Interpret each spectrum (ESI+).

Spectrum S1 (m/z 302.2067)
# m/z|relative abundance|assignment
75.0555|129|C2H7N2O+
86.0964|449|C5H12N+
132.1018|106|C6H14NO2+ loss of C8H14N2O2
143.1178|999|C7H15N2O+ loss of C7H13NO3
144.1216|41|
171.1127|191|C8H15N2O2+ loss of C6H13NO2
Interpretation: Tentatively Gly-Leu-Ile, CCC(C)C(NC(=O)C(CC(C)C)NC(=O)CN)C(=O)O or a related isomer (C14H27N3O4, [M+H]+). Eluted at 1.9 min.
Chance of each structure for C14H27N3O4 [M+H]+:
- Gly-Ile-Ile, CCC(C)C(NC(=O)C(NC(=O)CN)C(C)CC)C(=O)O: 0.17
- Gly-Leu-Ile, CCC(C)C(NC(=O)C(CC(C)C)NC(=O)CN)C(=O)O: 0.05
- Gly-Ile-Leu, CCC(C)C(NC(=O)CN)C(=O)NC(CC(C)C)C(=O)O: 0.04
- none of these: 0.74

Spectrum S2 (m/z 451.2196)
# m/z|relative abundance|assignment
70.0654|605|C4H8N+
72.0810|733|C4H10N+
74.0603|67|C3H8NO+
84.0445|182|C4H6NO+
84.0808|227|C5H10N+
86.0965|999|C5H12N+
102.0549|162|C4H8NO2+
104.1068|75|C5H14NO+
110.0713|223|C5H8N3+
116.0705|197|C5H10NO2+
120.0807|975|C8H10N+
121.0840|100|
129.1021|448|C6H13N2O+
130.0501|71|C5H8NO3+
133.0605|98|C4H9N2O3+
136.0757|120|C8H10NO+
143.1180|139|C7H15N2O+
152.0569|103|
156.0768|152|C6H10N3O2+
157.0972|117|C7H13N2O2+
166.0862|200|C9H12NO2+
187.0716|126|C7H11N2O4+
187.1076|107|C8H15N2O3+
235.1066|81|C12H15N2O3+
277.1173|88|C14H17N2O4+ loss of C7H14N2O3
280.1289|84|C13H18N3O4+ loss of C8H13NO3
318.1553|76|C14H24NO7+ loss of C7H7N3
451.2163|143|C21H31N4O7+ (precursor)
Interpretation: Tentative composition C21H31N4O7+. Eluted at 2.0 min.

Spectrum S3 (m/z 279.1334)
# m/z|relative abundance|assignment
86.0600|133|C4H8NO+ loss of C10H11NO3
86.0964|208|C5H12N+ loss of C9H7NO4
114.0549|98|C5H8NO2+ loss of C9H11NO2
120.0806|999|C8H10N+ loss of C6H9NO4
121.0840|34|
166.0861|473|C9H12NO2+ loss of C5H7NO2
Interpretation: [M+H]+ of C14H18N2O4; probably 2-(2-acetamidopropanoylamino)-3-phenylpropanoic acid, CC(=O)NC(C)C(=O)NC(Cc1ccccc1)C(=O)O or a near isomer. Likely class: Carboxylic acids and derivatives. Eluted at 2.0 min.
Chance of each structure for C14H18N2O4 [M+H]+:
- 2-(2-acetamidopropanoylamino)-3-phenylpropanoic acid, CC(=O)NC(C)C(=O)NC(Cc1ccccc1)C(=O)O: 0.74
- none of these: 0.26

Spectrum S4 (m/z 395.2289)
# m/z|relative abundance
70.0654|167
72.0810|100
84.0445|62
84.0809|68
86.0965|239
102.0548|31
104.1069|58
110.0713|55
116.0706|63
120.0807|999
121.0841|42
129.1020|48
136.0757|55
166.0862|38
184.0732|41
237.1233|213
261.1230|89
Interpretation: Low-mass fragments fit 136.0757 C8H10NO+, 120.0807 C8H10N+, 116.0706 C5H10NO2+, 104.1069 C5H14NO+, 86.0965 C5H12N+, 84.0809 C5H10N+, 84.0445 C4H6NO+, 72.0810 C4H10N+, 70.0654 C4H8N+. Formula candidates: C19H31N4O5+, score 0.09. Eluted at 2.0 min.

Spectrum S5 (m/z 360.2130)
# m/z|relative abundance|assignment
70.0654|754|C4H8N+
86.0964|463|C5H12N+
88.0392|48|C3H6NO2+
116.0704|155|C5H10NO2+
120.0806|257|C8H10N+
132.1018|58|C6H14NO2+
141.1021|80|C7H13N2O+
156.1018|110|C8H14NO2+
183.1127|55|C9H15N2O2+ loss of C7H15NO4
201.1232|999|C9H17N2O3+ loss of C7H13NO3
202.1264|36|
213.1232|439|C10H17N2O3+ loss of C6H13NO3
217.1335|270|C13H17N2O+ loss of C3H13NO5
229.1180|126|C10H17N2O4+ loss of C6H13NO2
245.1280|190|C14H17N2O2+ loss of C2H13NO4
Interpretation: Tentatively Asp-Ile-Ile, CCC(C)C(NC(=O)C(NC(=O)C(N)CC(=O)O)C(C)CC)C(=O)O or a related isomer (C16H29N3O6, [M+H]+). Eluted at 2.0 min.

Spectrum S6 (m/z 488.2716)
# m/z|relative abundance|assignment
70.0654|168|C4H8N+
72.0810|141|C4H10N+
84.0444|111|C4H6NO+
84.0808|62|C5H10N+
86.0965|999|C5H12N+
88.0393|122|C3H6NO2+
102.0549|168|C4H8NO2+
115.0501|143|C4H7N2O2+
120.0806|39|
129.0656|54|C5H9N2O2+
129.1021|66|C6H13N2O+
130.0499|51|C5H8NO3+
132.1017|71|C6H14NO2+
133.0607|288|C4H9N2O3+
143.1178|57|C7H15N2O+
171.1128|39|
181.0607|46|C8H9N2O3+
187.0714|59|C7H11N2O4+
199.0712|40|C8H11N2O4+
201.1232|74|C9H17N2O3+
216.0979|42|C8H14N3O4+
217.0822|47|C8H13N2O5+
226.0822|76|C9H12N3O4+
227.0663|95|C9H11N2O5+
244.0925|571|C9H14N3O5+
245.0763|61|C9H13N2O6+
245.1857|140|C12H25N2O3+
357.1766|88|C15H25N4O6+ loss of C6H13NO2
Interpretation: Tentatively Asp-Leu-Leu-Gln, CC(C)CC(NC(=O)C(N)CC(=O)O)C(=O)NC(CC(C)C)C(=O)NC(CCC(N)=O)C(=O)O or a related isomer (C21H37N5O8, [M+H]+). Eluted at 2.0 min.

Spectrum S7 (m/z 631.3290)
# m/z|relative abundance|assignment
69.0701|33|
70.0654|85|C4H8N+
72.0810|63|C4H10N+
84.0444|88|C4H6NO+
84.0808|35|
86.0964|999|C5H12N+
102.0549|331|C4H8NO2+
112.0392|133|C5H6NO2+
129.1022|47|C6H13N2O+
130.0498|384|C5H8NO3+
136.0756|31|
147.0763|335|C5H11N2O3+
159.0915|32|
197.1285|40|C10H17N2O2+
199.0711|93|C8H11N2O4+
199.1801|32|
241.0817|447|C10H13N2O5+
243.1337|34|
259.0921|208|C10H15N2O6+
260.1600|258|C11H22N3O4+
344.1815|151|C15H26N3O6+
372.1763|476|C16H26N3O7+
373.1799|44|
485.2605|53|C22H37N4O8+ loss of C5H10N2O3
Interpretation: Tentative composition C27H47N6O11+. Eluted at 2.0 min.

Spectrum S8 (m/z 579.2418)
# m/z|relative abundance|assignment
70.0654|548|C4H8N+
72.0810|294|C4H10N+
84.0444|118|C4H6NO+
84.0808|126|C5H10N+
86.0964|999|C5H12N+
88.0393|59|C3H6NO2+
102.0548|107|C4H8NO2+
110.0712|191|C5H8N3+
116.0707|107|C5H10NO2+
120.0807|588|C8H10N+
127.0324|70|
129.1021|114|C6H13N2O+
130.0501|60|C5H8NO3+
130.0864|73|C6H12NO2+
132.1021|65|C6H14NO2+
133.0609|51|C4H9N2O3+
136.0758|167|C8H10NO+
143.1178|197|C7H15N2O+
147.0757|54|C5H11N2O3+
154.0472|79|C5H9NNaO3+
156.0767|98|C6H10N3O2+
159.0919|51|C10H11N2+
171.1128|127|C8H15N2O2+
187.1071|50|C8H15N2O3+
201.1232|64|C9H17N2O3+
217.0814|50|C8H13N2O5+
244.0918|81|C9H14N3O5+
301.1151|348|
Interpretation: Tentatively 2-(2-acetamidopropanoylamino)-3-phenylpropanoic acid, CC(=O)NC(C)C(=O)NC(Cc1ccccc1)C(=O)O or a related isomer (C14H18N2O4, [2M+Na]+). Likely class: Carboxylic acids and derivatives. Another ion of the same compound would help confirm this. Eluted at 2.0 min.

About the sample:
Source given for the study: environmental samples
Instrument: Q Exactive
Preparation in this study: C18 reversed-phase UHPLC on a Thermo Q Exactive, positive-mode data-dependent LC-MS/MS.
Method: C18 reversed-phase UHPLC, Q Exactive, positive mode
Dataset: EMP 500 Metabolomics
